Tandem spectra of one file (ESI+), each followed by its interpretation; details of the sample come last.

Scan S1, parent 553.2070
top [> 70 %] | 553.2078 [C28H34NaO10+ (precursor)]
mid [10–30 %] | 333.0953,431.1690
low [≤ 10 %] | 105.0340 [C7H5O+],163.0761 [C10H11O2+],334.1008,432.1721,503.1367,551.3264,551.3934
C28H34NaO10+; most likely C28H34O10 as [M+Na]+. No structure assigned. (p = 0.72). Eluted at 404 s.
Ranked candidates for C28H34O10 [M+Na]+: 0.07 bis[2-(2-benzoyloxyethoxy)ethyl] hexanedioate, O=C(CCCCC(=O)OCCOCCOC(=O)c1ccccc1)OCCOCCOC(=O)c1ccccc1; 0.04 O=C(CCC(=O)OCCOCCOC(=O)c1ccccc1)OCCCOCCCOC(=O)c1ccccc1 (in silico); 0.89 not listed

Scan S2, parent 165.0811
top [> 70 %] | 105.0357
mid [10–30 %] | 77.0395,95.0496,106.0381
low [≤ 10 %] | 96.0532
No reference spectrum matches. Formula: undetermined. Eluted at 406 s.

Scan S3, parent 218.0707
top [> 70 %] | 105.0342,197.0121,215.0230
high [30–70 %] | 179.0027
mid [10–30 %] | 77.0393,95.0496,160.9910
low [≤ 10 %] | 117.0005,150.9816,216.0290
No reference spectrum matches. Formula: undetermined. Fragments with one fitting formula: 95.0496 C6H7O+, 77.0393 C6H5+. Eluted at 407 s.

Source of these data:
Species: Homo sapiens
Instrument: impact
Preparation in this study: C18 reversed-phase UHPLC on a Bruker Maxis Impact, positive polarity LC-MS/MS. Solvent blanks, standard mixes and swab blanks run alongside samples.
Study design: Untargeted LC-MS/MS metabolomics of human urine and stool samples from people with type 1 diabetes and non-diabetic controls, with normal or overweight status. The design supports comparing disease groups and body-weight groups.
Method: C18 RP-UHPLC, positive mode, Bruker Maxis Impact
Material: Urine
Dataset: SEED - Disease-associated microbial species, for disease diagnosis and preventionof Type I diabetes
